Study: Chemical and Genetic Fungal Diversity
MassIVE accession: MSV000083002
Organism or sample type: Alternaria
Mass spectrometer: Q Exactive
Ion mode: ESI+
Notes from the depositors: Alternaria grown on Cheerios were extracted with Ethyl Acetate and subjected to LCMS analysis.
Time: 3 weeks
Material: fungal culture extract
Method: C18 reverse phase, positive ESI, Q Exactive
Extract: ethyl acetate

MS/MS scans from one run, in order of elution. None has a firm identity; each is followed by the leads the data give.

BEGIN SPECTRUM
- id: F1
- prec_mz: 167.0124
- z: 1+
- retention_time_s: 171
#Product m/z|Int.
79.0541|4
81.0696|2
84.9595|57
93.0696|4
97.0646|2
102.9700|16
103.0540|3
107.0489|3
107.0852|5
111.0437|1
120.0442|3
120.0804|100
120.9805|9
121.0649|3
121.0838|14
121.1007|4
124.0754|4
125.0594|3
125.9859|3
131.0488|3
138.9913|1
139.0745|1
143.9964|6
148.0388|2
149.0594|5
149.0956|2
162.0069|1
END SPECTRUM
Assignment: Reads as calcium adduct ion (CaC5H7N2O2+). A better scan would help confirm this. (p = 0.84)

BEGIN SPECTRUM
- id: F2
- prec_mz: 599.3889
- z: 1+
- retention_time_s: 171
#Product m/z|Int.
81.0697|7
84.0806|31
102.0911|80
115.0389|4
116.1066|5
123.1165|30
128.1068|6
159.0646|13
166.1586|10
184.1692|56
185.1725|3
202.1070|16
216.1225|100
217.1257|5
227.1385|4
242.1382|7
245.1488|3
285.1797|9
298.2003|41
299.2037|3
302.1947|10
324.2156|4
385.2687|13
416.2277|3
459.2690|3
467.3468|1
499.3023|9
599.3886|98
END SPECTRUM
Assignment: Tentative formulas, best first: C31H55N2O9+ (97% of fragment height). Under C31H55N2O9+: main product ions: 499.3023 C30H43O6+, 385.2687 C20H37N2O5+, 302.1947 C15H28NO5+, 298.2003 C16H28NO4+, 285.1797 C14H25N2O4+, 242.1382 C12H20NO4+, 216.1225 C10H18NO4+, 202.1070 C9H16NO4+, 184.1692 C11H22NO+, 166.1586 C11H20N+, 159.0646 C7H11O4+, 128.1068 C7H14NO+, 123.1165 C9H15+, 116.1066 C6H14NO+, 115.0389 C5H7O3+, 102.0911 C5H12NO+, 84.0806 C5H10N+, 81.0697 C6H9+.

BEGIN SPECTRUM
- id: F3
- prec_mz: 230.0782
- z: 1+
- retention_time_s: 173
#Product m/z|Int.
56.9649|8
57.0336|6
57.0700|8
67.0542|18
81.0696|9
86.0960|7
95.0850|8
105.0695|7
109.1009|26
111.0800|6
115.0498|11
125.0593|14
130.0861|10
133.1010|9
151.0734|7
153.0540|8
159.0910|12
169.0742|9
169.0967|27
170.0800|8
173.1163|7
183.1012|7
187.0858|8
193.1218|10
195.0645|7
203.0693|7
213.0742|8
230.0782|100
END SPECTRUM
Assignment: Likely formula C11H13NO3 ([M+Na]+, ion C11H13NNaO3+). Another ion of the same compound would help confirm this. (p = 0.71).
Peak formulas, by exact mass: 57.0336 C3H5O+ (loss of C8H8NNaO2); 57.0700 C4H9+ (loss of C7H4NNaO3); 67.0542 C5H7+ (loss of C6H6NNaO3); 81.0696 C6H9+ (loss of C5H4NNaO3); 95.0850 C7H11+ (loss of C4H2NNaO3); 105.0695 C8H9+ (loss of C3H4NNaO3); 109.1009 C8H13+ (loss of C3NNaO3); 111.0800 C7H11O+ (loss of C4H2NNaO2); 125.0593 C7H9O2+ (loss of C4H4NNaO); 133.1010 C10H13+ (loss of CNNaO3); 153.0540 C8H9O3+ (loss of C3H4NNa); 170.0800 C8H12NO3+ (loss of C3HNa); 230.0782 precursor

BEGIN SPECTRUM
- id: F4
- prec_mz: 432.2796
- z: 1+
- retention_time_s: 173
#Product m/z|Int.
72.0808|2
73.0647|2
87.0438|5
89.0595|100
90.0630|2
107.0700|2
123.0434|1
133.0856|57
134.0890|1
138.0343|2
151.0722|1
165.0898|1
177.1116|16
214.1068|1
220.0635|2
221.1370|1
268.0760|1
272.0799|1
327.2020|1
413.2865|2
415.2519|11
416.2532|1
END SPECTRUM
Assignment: [M+NH4]+ of C18H38O10, probably Nonaethylene glycol, OCCOCCOCCOCCOCCOCCOCCOCCOCCO. (p = 0.87).
Peak formulas, by exact mass: 87.0438 C4H7O2+; 89.0595 C4H9O2+ (*CCOCCO); 133.0856 C6H13O3+ (*CCOCCOCCO); 177.1116 C8H17O4+ (*CCOCCOCCOCCO); 415.2519 C18H39O10+ (loss of NH3)
Chance of each structure for C18H38O10 [M+NH4]+: 87% Nonaethylene glycol, OCCOCCOCCOCCOCCOCCOCCOCCOCCO; 13% none of these

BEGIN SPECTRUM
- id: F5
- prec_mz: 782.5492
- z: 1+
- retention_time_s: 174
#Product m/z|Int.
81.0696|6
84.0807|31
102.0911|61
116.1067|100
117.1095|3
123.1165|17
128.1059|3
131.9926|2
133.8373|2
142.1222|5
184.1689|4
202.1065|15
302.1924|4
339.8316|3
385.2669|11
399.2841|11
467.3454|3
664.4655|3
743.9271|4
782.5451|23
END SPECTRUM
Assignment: By mass alone: 123.1165 C9H15+, 116.1067 C6H14NO+, 102.0911 C5H12NO+, 84.0807 C5H10N+, 81.0696 C6H9+.

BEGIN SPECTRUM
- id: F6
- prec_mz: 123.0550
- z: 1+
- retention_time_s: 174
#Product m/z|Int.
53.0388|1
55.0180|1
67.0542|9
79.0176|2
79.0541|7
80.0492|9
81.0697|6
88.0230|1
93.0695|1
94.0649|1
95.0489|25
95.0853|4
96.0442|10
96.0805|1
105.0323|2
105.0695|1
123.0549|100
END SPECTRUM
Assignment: Ion formula C6H7N2O+; adduct and structure open.

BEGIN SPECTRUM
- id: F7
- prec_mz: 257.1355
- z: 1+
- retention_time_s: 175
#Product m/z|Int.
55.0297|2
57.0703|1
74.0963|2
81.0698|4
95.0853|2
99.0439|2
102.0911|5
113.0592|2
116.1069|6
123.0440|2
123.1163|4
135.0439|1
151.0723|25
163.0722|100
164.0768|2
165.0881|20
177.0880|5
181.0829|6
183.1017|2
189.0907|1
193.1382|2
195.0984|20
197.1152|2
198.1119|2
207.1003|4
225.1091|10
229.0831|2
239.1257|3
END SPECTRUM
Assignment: Best ion formula, uncertain: C11H22NaO5+. The call may need more than this one scan. (p = 0.66).
Peak formulas, by exact mass: 123.1163 C9H15+ (loss of C2H7NaO5); 151.0723 C7H12NaO2+ (loss of C4H10O3); 165.0881 C8H14NaO2+ (loss of C3H8O3); 181.0829 C8H14NaO3+ (loss of C3H8O2); 195.0984 C9H16NaO3+ (loss of C2H6O2); 225.1091 C10H18NaO4+ (loss of CH4O)

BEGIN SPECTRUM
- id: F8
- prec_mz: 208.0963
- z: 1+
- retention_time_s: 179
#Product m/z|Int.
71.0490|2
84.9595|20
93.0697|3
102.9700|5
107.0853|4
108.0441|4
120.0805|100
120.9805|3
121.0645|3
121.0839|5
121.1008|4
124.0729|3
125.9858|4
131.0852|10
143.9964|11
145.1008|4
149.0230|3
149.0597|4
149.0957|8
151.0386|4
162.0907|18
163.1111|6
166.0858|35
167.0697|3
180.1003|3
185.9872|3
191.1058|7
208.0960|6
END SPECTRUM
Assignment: [M+H]+ of C11H13NO3, probably N-acetylphenylalanine, CC(=O)NC(Cc1ccccc1)C(=O)O. (p = 0.79).
Peak formulas, by exact mass: 107.0853 C8H11+ (loss of C3H3NO3); 120.0805 C8H10N+ phenylalanine immonium; 131.0852 C10H11+ (loss of CH3NO3); 149.0957 C10H13O+ (loss of CHNO2); 162.0907 C10H12NO+ (loss of CH2O2); 166.0858 C9H12NO2+ (loss of C2H2O); 208.0960 precursor
Chance of each structure for C11H13NO3 [M+H]+: 79% N-acetylphenylalanine, CC(=O)NC(Cc1ccccc1)C(=O)O; 21% none of these

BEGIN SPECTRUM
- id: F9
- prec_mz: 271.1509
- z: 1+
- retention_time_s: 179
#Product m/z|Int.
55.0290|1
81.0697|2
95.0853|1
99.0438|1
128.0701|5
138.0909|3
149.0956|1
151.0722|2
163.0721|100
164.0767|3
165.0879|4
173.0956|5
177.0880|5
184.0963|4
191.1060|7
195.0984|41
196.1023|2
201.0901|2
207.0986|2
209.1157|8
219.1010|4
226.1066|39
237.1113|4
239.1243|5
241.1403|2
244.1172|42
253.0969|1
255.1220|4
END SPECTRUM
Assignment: Best ion formula, uncertain: C10H19N6O3+. Another ion of the same compound would help confirm this. Much of the strong signal is not assigned to this ion.

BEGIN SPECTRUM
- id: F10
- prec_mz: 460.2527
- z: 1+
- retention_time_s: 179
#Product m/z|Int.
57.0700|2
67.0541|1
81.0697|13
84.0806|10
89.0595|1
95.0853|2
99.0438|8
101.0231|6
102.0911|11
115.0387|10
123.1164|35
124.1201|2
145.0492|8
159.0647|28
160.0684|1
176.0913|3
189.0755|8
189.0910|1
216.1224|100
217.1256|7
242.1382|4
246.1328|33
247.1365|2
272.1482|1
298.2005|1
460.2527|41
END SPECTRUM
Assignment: Best ion formula, uncertain: C22H38NO9+. (p = 0.87).
Peak formulas, by exact mass: 81.0697 C6H9+; 84.0806 C5H10N+; 99.0438 C5H7O2+; 101.0231 C4H5O3+; 102.0911 C5H12NO+; 115.0387 C5H7O3+; 123.1164 C9H15+; 145.0492 C6H9O4+; 159.0647 C7H11O4+; 189.0755 C8H13O5+; 216.1224 C10H18NO4+; 246.1328 C11H20NO5+; 460.2527 precursor

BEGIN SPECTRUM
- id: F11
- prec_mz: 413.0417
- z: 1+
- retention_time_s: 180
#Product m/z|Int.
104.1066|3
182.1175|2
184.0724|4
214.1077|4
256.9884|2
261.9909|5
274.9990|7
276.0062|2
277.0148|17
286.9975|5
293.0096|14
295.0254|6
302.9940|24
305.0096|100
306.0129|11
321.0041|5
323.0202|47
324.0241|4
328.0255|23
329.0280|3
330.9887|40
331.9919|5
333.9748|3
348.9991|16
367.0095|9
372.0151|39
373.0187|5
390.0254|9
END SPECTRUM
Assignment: Reads as iron adduct ion (FeC18H17N2O6+). (p = 0.66)

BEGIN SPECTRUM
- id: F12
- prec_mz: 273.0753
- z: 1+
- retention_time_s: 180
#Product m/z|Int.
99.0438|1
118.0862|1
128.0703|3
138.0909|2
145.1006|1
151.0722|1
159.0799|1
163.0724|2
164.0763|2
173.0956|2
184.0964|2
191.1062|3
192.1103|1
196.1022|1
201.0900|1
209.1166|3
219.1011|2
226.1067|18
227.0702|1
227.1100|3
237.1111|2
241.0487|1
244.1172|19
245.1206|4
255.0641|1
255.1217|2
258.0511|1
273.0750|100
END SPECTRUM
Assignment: Best ion formula, uncertain: C15H13O5+.

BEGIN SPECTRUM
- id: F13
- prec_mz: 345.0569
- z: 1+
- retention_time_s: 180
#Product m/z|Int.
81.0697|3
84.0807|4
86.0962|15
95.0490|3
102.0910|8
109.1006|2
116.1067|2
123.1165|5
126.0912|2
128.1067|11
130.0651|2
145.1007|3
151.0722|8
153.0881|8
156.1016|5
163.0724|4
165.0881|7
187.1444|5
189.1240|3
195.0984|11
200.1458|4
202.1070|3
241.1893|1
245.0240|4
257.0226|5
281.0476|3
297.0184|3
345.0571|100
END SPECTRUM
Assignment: By mass alone: 130.0651 C9H8N+, 128.1067 C7H14NO+, 126.0912 C7H12NO+, 123.1165 C9H15+, 116.1067 C6H14NO+, 109.1006 C8H13+, 102.0910 C5H12NO+, 95.0490 C6H7O+, 86.0962 C5H12N+, 84.0807 C5H10N+, 81.0697 C6H9+.

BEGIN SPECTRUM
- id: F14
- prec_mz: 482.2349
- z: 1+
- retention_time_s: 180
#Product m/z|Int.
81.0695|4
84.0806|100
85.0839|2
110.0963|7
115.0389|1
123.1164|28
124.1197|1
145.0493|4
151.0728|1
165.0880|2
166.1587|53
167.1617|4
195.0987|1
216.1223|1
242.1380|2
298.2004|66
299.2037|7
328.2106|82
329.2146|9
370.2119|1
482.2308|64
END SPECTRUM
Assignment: Tentative formulas, best first: C22H37NNaO9+ (84% of fragment height). By mass alone: 166.1587 C11H20N+, 123.1164 C9H15+, 110.0963 C7H12N+, 84.0806 C5H10N+.

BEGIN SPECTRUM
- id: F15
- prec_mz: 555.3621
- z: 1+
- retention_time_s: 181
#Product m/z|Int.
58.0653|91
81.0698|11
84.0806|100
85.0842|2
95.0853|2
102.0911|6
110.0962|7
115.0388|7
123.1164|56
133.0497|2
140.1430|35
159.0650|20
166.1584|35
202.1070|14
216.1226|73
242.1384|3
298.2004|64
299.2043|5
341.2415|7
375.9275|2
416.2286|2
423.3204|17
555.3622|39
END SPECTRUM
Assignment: Likely formula C29H50N2O8 ([M+H]+, ion C29H51N2O8+). (p = 0.90).
Peak formulas, by exact mass: 58.0653 C3H8N+; 81.0698 C6H9+; 84.0806 C5H10N+; 102.0911 C5H12NO+; 110.0962 C7H12N+; 115.0388 C5H7O3+; 123.1164 C9H15+; 140.1430 C9H18N+; 159.0650 C7H11O4+; 166.1584 C11H20N+; 202.1070 C9H16NO4+; 216.1226 C10H18NO4+; 298.2004 C16H28NO4+; 341.2415 C18H33N2O4+; 423.3204 C24H43N2O4+ (loss of C5H8O4); 555.3622 precursor
